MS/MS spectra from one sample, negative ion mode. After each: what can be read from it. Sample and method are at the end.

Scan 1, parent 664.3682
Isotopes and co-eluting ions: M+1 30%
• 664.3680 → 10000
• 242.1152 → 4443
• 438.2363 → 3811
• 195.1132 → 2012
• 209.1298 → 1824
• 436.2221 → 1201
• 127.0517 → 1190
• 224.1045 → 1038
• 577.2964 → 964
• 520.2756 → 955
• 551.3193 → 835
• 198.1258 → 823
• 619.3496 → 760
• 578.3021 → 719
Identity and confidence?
Ion formula probably C31H50N7O9-. It comes off at 259 s. Energy setting: 30.
Peak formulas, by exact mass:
- 127.0517 C5H7N2O2-
- 195.1132 C10H15N2O2-
- 209.1298 C11H17N2O2-
- 224.1045 C10H14N3O3-
- 436.2221 C22H32N2O7-•
- 438.2363 C20H32N5O6-
- 551.3193 C26H43N6O7-
- 664.3680 C31H50N7O9- precursor

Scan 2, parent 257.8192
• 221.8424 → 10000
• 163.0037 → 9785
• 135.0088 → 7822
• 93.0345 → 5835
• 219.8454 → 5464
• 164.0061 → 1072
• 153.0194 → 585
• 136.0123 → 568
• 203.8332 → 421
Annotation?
Likely inorganic or metal-containing ion. A better scan would help confirm this. The spectrum may be mixed. It comes off at 261 s. Energy setting: 30.

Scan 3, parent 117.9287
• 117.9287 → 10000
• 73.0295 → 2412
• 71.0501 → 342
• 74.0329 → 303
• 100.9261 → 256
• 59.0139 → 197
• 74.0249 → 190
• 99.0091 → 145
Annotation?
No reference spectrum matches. No formula scored well. It comes off at 258 s. Energy setting: 30.

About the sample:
Organism: Lacticaseibacillus casei
Acquired on: Thermo Orbitrap Exploris 120
Study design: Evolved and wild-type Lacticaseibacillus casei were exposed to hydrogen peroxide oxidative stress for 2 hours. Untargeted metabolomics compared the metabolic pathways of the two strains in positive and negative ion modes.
Preparation in this study: Cells grown overnight in MRS, treated with 1.5 mM H2O2 for 2 h at 37 C, washed, pelleted. UPLC (HSS T3 reversed phase) with Orbitrap Exploris 120, positive and negative modes, DDA.
Dose: 1.5 mM
Medium: MRS
Method: negative ion mode, reversed phase
Material: bacterial cells
Time: 2 hours
Treatment: hydrogen peroxide oxidative stress
Genotype: wild type
Data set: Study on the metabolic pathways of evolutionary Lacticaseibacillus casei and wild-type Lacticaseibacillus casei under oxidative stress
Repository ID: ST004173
